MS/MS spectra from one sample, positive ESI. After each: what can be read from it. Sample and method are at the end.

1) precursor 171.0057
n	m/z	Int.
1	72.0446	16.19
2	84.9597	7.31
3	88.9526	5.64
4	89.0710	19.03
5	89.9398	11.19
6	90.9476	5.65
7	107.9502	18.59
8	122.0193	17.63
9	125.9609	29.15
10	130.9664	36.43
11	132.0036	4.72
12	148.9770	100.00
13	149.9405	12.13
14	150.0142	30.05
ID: Likely inorganic or metal-containing ion. Confidence 0.80. It comes off at 83 s.

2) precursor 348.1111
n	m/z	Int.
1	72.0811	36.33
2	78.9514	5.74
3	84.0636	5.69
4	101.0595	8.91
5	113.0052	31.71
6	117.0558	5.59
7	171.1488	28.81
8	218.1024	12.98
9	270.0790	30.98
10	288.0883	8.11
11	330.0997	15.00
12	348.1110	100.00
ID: Precursor loses H2O to 330.0997. By mass alone: 101.0595 C5H9O2+, 72.0811 C4H10N+. Tentative formulas, best first: C14H22NO7S+, score 0.44. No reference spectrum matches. It comes off at 89 s.

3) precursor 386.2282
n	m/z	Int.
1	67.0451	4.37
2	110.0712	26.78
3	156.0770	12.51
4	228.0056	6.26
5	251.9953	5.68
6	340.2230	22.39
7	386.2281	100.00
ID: Best ion formula, uncertain: C18H32N3O6+. Confidence 0.62. It comes off at 92 s.
Peak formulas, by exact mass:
m/z 386.2281 precursor
m/z 340.2230 C17H30N3O4+
m/z 156.0770 C6H10N3O2+
m/z 110.0712 C5H8N3+

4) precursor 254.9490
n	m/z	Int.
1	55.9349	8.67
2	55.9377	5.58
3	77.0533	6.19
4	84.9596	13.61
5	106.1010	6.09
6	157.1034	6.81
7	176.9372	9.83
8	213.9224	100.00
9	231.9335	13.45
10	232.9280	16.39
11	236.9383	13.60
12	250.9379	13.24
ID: Likely inorganic or metal-containing ion. Confidence 0.80. It comes off at 100 s.

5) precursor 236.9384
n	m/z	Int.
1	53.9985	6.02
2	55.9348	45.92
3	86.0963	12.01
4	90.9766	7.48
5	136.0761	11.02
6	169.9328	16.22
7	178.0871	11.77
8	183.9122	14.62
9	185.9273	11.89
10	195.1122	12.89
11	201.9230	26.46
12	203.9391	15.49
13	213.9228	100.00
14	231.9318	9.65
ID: Likely inorganic or metal-containing ion. Confidence 0.80. It comes off at 100 s.

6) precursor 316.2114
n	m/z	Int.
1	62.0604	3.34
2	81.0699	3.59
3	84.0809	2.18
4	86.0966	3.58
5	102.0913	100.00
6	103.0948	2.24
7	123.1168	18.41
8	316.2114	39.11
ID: Likely formula C16H29NO5 ([M+H]+, ion C16H30NO5+). Confidence 0.90. It comes off at 111 s.
Peak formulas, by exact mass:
m/z 316.2114 precursor
m/z 123.1168 C9H15+
m/z 102.0913 C5H12NO+
Possible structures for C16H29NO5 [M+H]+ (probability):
COC(=O)CCC(=O)OCCN1C(C)(C)CC(O)CC1(C)C: 0.11
CC1(C)CC(OC(=O)CCCC(=O)O)CC(C)(C)N1CCO (in silico): 0.03
COC(=O)CCC(=O)OC1CC(C)(C)N(CCO)C(C)(C)C1 (in silico): 0.03
none of these: 0.83

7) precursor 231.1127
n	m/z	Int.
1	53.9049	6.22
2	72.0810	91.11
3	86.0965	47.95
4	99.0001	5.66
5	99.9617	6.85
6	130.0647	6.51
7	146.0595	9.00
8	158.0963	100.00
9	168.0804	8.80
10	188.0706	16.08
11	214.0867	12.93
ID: [M+H]+ of C13H14N2O2, probably Tetrahydroharman-3-carboxylic acid, CC1NC(C(=O)O)Cc2c1[nH]c1ccccc21. Confidence 0.75. It comes off at 130 s.
Peak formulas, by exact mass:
m/z 214.0867 C13H12NO2+
m/z 188.0706 C11H10NO2+
m/z 168.0804 C12H10N+
m/z 158.0963 C11H12N+
m/z 146.0595 C9H8NO+
m/z 130.0647 C9H8N+ indolylmethyl (quinolinium)
m/z 72.0810 C4H10N+
Possible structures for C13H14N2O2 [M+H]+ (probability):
Tetrahydroharman-3-carboxylic acid, CC1NC(C(=O)O)Cc2c1[nH]c1ccccc21: 0.75
CC1c2c([nH]c3ccccc23)CNC1C(=O)O: 0.04
none of these: 0.21

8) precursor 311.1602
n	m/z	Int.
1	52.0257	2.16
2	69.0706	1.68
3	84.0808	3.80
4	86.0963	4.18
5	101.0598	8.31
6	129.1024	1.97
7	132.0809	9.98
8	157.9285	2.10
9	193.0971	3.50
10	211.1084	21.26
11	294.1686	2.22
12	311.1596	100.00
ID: Tentative formulas, best first: C15H23N2O5+, score 0.79. Top candidate: [M+H]+ of C15H22N2O5. Assuming C15H23N2O5+: peaks explained: 211.1084 C10H15N2O3+, 193.0971 C10H13N2O2+, 132.0809 C9H10N+, 129.1024 C6H13N2O+, 101.0598 C5H9O2+, 86.0963 C5H12N+, 84.0808 C5H10N+, 69.0706 C5H9+. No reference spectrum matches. It comes off at 135 s.

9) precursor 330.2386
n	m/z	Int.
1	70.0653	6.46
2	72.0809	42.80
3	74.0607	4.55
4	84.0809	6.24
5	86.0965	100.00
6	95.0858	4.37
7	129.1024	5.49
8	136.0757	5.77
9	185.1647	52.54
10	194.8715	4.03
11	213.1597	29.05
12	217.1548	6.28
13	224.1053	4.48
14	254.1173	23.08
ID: Likely formula C16H31N3O4 ([M+H]+, ion C16H32N3O4+). Confidence 0.97. It comes off at 143 s.
Peak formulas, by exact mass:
m/z 217.1548 C10H21N2O3+
m/z 213.1597 C11H21N2O2+
m/z 185.1647 C10H21N2O+
m/z 136.0757 C8H10NO+
m/z 129.1024 C6H13N2O+
m/z 95.0858 C7H11+
m/z 86.0965 C5H12N+
m/z 84.0809 C5H10N+
m/z 74.0607 C3H8NO+
m/z 72.0809 C4H10N+
m/z 70.0653 C4H8N+
Possible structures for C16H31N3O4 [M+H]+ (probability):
Leu-Val-Val, CC(C)CC(N)C(=O)NC(C(=O)NC(C(=O)O)C(C)C)C(C)C: 0.11
Ile-Val-Val, CCC(C)C(N)C(=O)NC(C(=O)NC(C(=O)O)C(C)C)C(C)C: 0.05
Val-Ile-Val, CCC(C)C(NC(=O)C(N)C(C)C)C(=O)NC(C(=O)O)C(C)C: 0.05
Val-Leu-Val, CC(C)CC(NC(=O)C(N)C(C)C)C(=O)NC(C(=O)O)C(C)C: 0.03
none of these: 0.76

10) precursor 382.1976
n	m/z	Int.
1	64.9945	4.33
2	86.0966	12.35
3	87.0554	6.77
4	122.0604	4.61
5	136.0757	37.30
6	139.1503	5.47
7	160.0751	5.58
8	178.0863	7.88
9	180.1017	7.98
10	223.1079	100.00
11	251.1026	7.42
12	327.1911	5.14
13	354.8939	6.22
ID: Tentatively Ser-Tyr-Ile, CCC(C)C(NC(=O)C(Cc1ccc(O)cc1)NC(=O)C(N)CO)C(=O)O or a related isomer (C18H27N3O6, [M+H]+). Confidence 0.51. It comes off at 143 s.
Peak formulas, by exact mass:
m/z 327.1911 C16H27N2O5+
m/z 251.1026 C12H15N2O4+
m/z 223.1079 C11H15N2O3+
m/z 180.1017 C10H14NO2+
m/z 178.0863 C10H12NO2+
m/z 160.0751 C10H10NO+
m/z 136.0757 C8H10NO+
m/z 122.0604 C7H8NO+
m/z 87.0554 C3H7N2O+
m/z 86.0966 C5H12N+
Possible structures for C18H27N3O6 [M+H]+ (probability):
Ser-Tyr-Leu, CC(C)CC(NC(=O)C(Cc1ccc(O)cc1)NC(=O)C(N)CO)C(=O)O: 0.07
Ser-Tyr-Ile, CCC(C)C(NC(=O)C(Cc1ccc(O)cc1)NC(=O)C(N)CO)C(=O)O: 0.07
Tyr-Ser-Leu, CC(C)CC(NC(=O)C(CO)NC(=O)C(N)Cc1ccc(O)cc1)C(=O)O: 0.03
none of these: 0.83

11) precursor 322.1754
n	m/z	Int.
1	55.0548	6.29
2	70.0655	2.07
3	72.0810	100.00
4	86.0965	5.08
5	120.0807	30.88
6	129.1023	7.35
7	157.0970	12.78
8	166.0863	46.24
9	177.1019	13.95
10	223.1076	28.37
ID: Likely Val-Gly-Phe, CC(C)C(N)C(=O)NCC(=O)NC(Cc1ccccc1)C(=O)O or a close isomer (C16H23N3O4, [M+H]+). Confidence 0.72. It comes off at 143 s.
Peak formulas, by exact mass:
m/z 223.1076 C11H15N2O3+
m/z 177.1019 C10H13N2O+
m/z 166.0863 C9H12NO2+
m/z 157.0970 C7H13N2O2+
m/z 129.1023 C6H13N2O+
m/z 120.0807 C8H10N+
m/z 86.0965 C5H12N+
m/z 72.0810 C4H10N+
m/z 55.0548 C4H7+
Possible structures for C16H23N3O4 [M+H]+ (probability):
Val-Gly-Phe, CC(C)C(N)C(=O)NCC(=O)NC(Cc1ccccc1)C(=O)O: 0.72
none of these: 0.28

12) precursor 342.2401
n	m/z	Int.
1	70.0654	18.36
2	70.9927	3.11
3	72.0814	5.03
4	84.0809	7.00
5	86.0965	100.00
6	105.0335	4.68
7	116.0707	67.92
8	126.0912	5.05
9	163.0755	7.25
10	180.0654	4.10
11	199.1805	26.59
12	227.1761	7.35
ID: Tentatively Ile-Ile-Pro, CCC(C)C(N)C(=O)NC(C(=O)N1CCCC1C(=O)O)C(C)CC or a related isomer (C17H31N3O4, [M+H]+). Likely class: Carboxylic acids and derivatives. Confidence 0.52. It comes off at 144 s.
Peak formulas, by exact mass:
m/z 227.1761 C12H23N2O2+
m/z 199.1805 C11H23N2O+
m/z 180.0654 C9H10NO3+
m/z 163.0755 C10H11O2+
m/z 126.0912 C7H12NO+
m/z 116.0707 C5H10NO2+
m/z 105.0335 C7H5O+
m/z 86.0965 C5H12N+
m/z 84.0809 C5H10N+
m/z 72.0814 C4H10N+
m/z 70.0654 C4H8N+
Possible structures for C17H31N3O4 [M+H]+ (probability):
Ile-Ile-Pro, CCC(C)C(N)C(=O)NC(C(=O)N1CCCC1C(=O)O)C(C)CC: 0.25
Ile-Leu-Pro, CCC(C)C(N)C(=O)NC(CC(C)C)C(=O)N1CCCC1C(=O)O: 0.08
Leu-Ile-Pro, CCC(C)C(NC(=O)C(N)CC(C)C)C(=O)N1CCCC1C(=O)O: 0.05
Leu-Leu-Pro, CC(C)CC(N)C(=O)NC(CC(C)C)C(=O)N1CCCC1C(=O)O: 0.05
none of these: 0.57

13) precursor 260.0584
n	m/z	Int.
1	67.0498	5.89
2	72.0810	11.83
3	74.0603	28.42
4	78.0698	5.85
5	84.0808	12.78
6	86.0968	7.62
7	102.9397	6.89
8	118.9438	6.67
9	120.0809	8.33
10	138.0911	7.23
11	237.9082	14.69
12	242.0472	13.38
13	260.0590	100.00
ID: Precursor loses H2O to 242.0472. By mass alone: 138.0911 C8H12NO+, 120.0809 C8H10N+, 86.0968 C5H12N+, 84.0808 C5H10N+, 74.0603 C3H8NO+, 72.0810 C4H10N+. Commonly read as 120.0809 (phenylalanine immonium), 86.0968 (leucine or isoleucine immonium), 84.0808 (lysine or pipecolate immonium), though other structures fit. No confident formula. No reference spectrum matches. It comes off at 145 s.

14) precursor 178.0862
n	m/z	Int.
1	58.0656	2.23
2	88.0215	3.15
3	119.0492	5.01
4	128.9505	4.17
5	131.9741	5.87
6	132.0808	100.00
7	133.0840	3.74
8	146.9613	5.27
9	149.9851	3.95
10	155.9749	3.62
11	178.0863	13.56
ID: Best ion formula, uncertain: C10H12NO2+. Another ion of the same compound would help confirm this. Confidence 0.83. It comes off at 145 s.
Peak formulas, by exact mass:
m/z 178.0863 precursor
m/z 132.0808 C9H10N+
m/z 119.0492 C8H7O+

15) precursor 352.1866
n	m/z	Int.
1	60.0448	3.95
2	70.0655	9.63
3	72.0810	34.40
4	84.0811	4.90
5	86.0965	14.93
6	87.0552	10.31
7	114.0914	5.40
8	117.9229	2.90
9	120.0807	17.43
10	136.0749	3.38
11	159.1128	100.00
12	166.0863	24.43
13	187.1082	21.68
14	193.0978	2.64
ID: Tentatively Val-Ser-Phe, CC(C)C(N)C(=O)NC(CO)C(=O)NC(Cc1ccccc1)C(=O)O or a related isomer (C17H25N3O5, [M+H]+). Confidence 0.68. It comes off at 147 s.
Peak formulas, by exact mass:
m/z 187.1082 C8H15N2O3+
m/z 166.0863 C9H12NO2+
m/z 159.1128 C7H15N2O2+
m/z 120.0807 C8H10N+
m/z 114.0914 C6H12NO+
m/z 87.0552 C3H7N2O+
m/z 86.0965 C5H12N+
m/z 84.0811 C5H10N+
m/z 72.0810 C4H10N+
m/z 70.0655 C4H8N+
Possible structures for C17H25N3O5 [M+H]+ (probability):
Val-Ser-Phe, CC(C)C(N)C(=O)NC(CO)C(=O)NC(Cc1ccccc1)C(=O)O: 0.68
Ser-Val-Phe, CC(C)C(NC(=O)C(N)CO)C(=O)NC(Cc1ccccc1)C(=O)O: 0.04
none of these: 0.28

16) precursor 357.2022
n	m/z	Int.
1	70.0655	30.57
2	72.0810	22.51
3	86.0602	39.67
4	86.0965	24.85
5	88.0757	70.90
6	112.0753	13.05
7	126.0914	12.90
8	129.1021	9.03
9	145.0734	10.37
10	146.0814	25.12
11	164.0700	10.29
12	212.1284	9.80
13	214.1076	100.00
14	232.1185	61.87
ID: Best ion formula, uncertain: C17H29N2O6+. Another ion of the same compound would help confirm this. Confidence 0.64. It comes off at 147 s.
Peak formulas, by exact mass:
m/z 232.1185 C10H18NO5+
m/z 214.1076 C10H16NO4+
m/z 212.1284 C11H18NO3+
m/z 164.0700 C9H10NO2+
m/z 146.0814 C6H12NO3+
m/z 129.1021 C6H13N2O+
m/z 126.0914 C7H12NO+
m/z 112.0753 C6H10NO+
m/z 88.0757 C4H10NO+
m/z 86.0965 C5H12N+
m/z 86.0602 C4H8NO+
m/z 72.0810 C4H10N+
m/z 70.0655 C4H8N+

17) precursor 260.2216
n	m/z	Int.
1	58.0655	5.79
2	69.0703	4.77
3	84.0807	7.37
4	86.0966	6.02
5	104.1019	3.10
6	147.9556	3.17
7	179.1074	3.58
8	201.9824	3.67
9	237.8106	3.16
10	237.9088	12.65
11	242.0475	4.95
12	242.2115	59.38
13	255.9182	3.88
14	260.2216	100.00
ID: Best ion formula, uncertain: C14H30NO3+. The call may need more than this one scan. Confidence 0.61. It comes off at 148 s.
Peak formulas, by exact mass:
m/z 260.2216 precursor
m/z 242.2115 C14H28NO2+
m/z 86.0966 C5H12N+
m/z 84.0807 C5H10N+
m/z 69.0703 C5H9+
m/z 58.0655 C3H8N+

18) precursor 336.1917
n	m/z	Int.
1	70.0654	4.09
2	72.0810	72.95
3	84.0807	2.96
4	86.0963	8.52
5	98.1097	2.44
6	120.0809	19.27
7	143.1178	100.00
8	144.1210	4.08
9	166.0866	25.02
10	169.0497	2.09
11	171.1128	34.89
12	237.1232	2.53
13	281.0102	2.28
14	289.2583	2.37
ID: Tentatively Ala-Val-Phe, CC(N)C(=O)NC(C(=O)NC(Cc1ccccc1)C(=O)O)C(C)C or a related isomer (C17H25N3O4, [M+H]+). Likely class: Polypeptides. Confidence 0.53. It comes off at 148 s.
Peak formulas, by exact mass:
m/z 171.1128 C8H15N2O2+
m/z 166.0866 C9H12NO2+
m/z 143.1178 C7H15N2O+
m/z 120.0809 C8H10N+
m/z 86.0963 C5H12N+
m/z 72.0810 C4H10N+
m/z 70.0654 C4H8N+
Possible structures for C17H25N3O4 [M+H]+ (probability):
Ala-Val-Phe, CC(N)C(=O)NC(C(=O)NC(Cc1ccccc1)C(=O)O)C(C)C: 0.25
Val-Ala-Phe, CC(NC(=O)C(N)C(C)C)C(=O)NC(Cc1ccccc1)C(=O)O: 0.07
none of these: 0.68

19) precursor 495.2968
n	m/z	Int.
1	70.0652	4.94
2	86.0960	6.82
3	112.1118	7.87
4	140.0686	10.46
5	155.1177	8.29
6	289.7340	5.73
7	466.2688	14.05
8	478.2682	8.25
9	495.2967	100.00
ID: Likely formula C28H38N4O4 ([M+H]+, ion C28H39N4O4+). This scan alone may not settle the call. Confidence 0.86. It comes off at 149 s.
Peak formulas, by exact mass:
m/z 495.2967 precursor
m/z 466.2688 C27H36N3O4+
m/z 155.1177 C8H15N2O+
m/z 140.0686 C5H8N4O+•
m/z 112.1118 C7H14N+
m/z 86.0960 C5H12N+
m/z 70.0652 C4H8N+
Possible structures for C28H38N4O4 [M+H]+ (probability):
O=C1CC2NCCCNCCCCN(CCCN1)C(=O)CCc1ccc(O)c(c1)Oc1ccc2cc1 (in silico): 0.10
O=C1CC(c2ccc(O)cc2)NCCCNCCCCN(C(=O)C=Cc2ccc(O)cc2)CCCN1: 0.03
none of these: 0.87

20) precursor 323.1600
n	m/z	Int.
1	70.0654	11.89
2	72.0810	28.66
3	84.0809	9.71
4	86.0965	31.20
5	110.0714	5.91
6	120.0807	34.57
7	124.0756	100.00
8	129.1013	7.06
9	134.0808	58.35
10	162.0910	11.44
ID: Precursor loses C8H13NO5 to 120.0807. Tentative formulas, best first: C16H23N2O5+, score 0.88. Top candidate: [M+H]+ of C16H22N2O5. Assuming C16H23N2O5+: fragment formulas: 162.0910 C10H12NO+, 134.0808 C5H12NO3+, 129.1013 C6H13N2O+, 124.0756 C7H10NO+, 120.0807 C8H10N+, 86.0965 C5H12N+, 84.0809 C5H10N+, 72.0810 C4H10N+, 70.0654 C4H8N+. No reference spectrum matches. It comes off at 150 s.

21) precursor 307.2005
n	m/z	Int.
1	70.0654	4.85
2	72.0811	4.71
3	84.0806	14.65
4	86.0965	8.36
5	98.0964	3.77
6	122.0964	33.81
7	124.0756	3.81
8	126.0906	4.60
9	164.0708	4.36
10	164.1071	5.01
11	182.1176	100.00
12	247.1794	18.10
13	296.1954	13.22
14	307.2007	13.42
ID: Best ion formula, uncertain: C17H27N2O3+. Confidence 0.51. It comes off at 151 s.
Peak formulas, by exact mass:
m/z 307.2007 precursor
m/z 182.1176 C10H16NO2+
m/z 164.1071 C10H14NO+
m/z 164.0708 C9H10NO2+
m/z 126.0906 C7H12NO+
m/z 122.0964 C8H12N+
m/z 86.0965 C5H12N+
m/z 84.0806 C5H10N+
m/z 72.0811 C4H10N+
m/z 70.0654 C4H8N+

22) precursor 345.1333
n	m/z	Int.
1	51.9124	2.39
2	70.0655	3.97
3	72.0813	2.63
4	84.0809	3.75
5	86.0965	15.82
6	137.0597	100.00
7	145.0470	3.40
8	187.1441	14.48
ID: By mass alone: 86.0965 C5H12N+. Commonly read as 86.0965 (leucine or isoleucine immonium), though other structures fit. No confident formula. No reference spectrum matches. It comes off at 153 s.

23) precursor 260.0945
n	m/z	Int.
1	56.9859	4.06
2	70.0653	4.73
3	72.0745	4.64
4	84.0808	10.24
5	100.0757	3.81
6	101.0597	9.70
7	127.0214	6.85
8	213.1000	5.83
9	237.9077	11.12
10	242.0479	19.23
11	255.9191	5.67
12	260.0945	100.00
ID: By mass alone: 101.0597 C5H9O2+, 100.0757 C5H10NO+, 84.0808 C5H10N+, 70.0653 C4H8N+. Commonly read as 84.0808 (lysine or pipecolate immonium), 70.0653 (proline immonium), though other structures fit. No confident formula. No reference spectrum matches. It comes off at 153 s.

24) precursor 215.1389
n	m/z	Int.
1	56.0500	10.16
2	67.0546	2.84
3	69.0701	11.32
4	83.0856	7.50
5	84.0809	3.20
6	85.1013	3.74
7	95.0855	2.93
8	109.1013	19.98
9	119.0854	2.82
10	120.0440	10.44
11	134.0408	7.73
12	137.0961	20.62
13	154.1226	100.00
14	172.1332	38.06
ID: [M+H]+ of C10H18N2O3, probably Dethiobiotin, CC1NC(=O)NC1CCCCCC(=O)O. Confidence 0.76. It comes off at 158 s.
Peak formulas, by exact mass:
m/z 172.1332 C9H18NO2+
m/z 154.1226 C9H16NO+
m/z 137.0961 C9H13O+
m/z 120.0440 C7H6NO+
m/z 109.1013 C8H13+
m/z 83.0856 C6H11+
m/z 69.0701 C5H9+
m/z 56.0500 C3H6N+
Possible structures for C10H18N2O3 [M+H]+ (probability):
Dethiobiotin, CC1NC(=O)NC1CCCCCC(=O)O: 0.76
none of these: 0.24

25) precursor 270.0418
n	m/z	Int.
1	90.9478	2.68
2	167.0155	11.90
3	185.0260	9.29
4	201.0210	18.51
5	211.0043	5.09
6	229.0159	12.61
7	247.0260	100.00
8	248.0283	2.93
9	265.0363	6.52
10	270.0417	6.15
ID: Reads as iron adduct ion (FeC10H16NO4+). Confidence 0.66. It comes off at 159 s.

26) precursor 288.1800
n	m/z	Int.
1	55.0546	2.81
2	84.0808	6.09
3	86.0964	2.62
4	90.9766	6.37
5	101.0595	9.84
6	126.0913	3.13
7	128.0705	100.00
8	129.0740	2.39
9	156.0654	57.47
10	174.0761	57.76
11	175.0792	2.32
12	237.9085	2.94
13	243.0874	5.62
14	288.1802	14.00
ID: Likely formula C14H25NO5 ([M+H]+, ion C14H26NO5+). Confidence 0.90. It comes off at 161 s.
Peak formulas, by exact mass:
m/z 288.1802 precursor
m/z 174.0761 C7H12NO4+
m/z 156.0654 C7H10NO3+
m/z 128.0705 C6H10NO2+
m/z 101.0595 C5H9O2+
m/z 84.0808 C5H10N+

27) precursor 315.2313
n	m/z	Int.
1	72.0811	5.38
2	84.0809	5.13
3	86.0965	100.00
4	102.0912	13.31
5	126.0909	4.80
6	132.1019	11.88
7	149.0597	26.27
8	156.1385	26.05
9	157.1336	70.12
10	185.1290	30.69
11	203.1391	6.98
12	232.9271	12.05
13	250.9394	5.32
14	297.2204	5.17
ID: By mass alone: 102.0912 C5H12NO+, 86.0965 C5H12N+, 84.0809 C5H10N+, 72.0811 C4H10N+. Commonly read as 86.0965 (leucine or isoleucine immonium), though other structures fit. No confident formula. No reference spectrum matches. It comes off at 161 s.

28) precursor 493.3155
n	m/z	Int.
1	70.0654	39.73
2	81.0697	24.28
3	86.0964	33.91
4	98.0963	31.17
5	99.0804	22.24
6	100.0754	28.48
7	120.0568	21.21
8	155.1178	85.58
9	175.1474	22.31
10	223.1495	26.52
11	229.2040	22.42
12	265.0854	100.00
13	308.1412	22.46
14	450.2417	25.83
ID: By mass alone: 155.1178 C8H15N2O+, 100.0754 C5H10NO+, 99.0804 C6H11O+, 98.0963 C6H12N+, 86.0964 C5H12N+, 81.0697 C6H9+, 70.0654 C4H8N+. Commonly read as 86.0964 (leucine or isoleucine immonium), 70.0654 (proline immonium), though other structures fit. No confident formula. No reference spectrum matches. It comes off at 161 s.

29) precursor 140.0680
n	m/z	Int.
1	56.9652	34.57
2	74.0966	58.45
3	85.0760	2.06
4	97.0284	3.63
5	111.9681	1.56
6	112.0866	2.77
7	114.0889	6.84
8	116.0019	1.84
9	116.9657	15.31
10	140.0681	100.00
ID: No confident formula. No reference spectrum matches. It comes off at 162 s.

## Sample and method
Organism: Rattus norvegicus
Acquired on: maXis
Method: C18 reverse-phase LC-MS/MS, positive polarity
Material: feces
Dataset: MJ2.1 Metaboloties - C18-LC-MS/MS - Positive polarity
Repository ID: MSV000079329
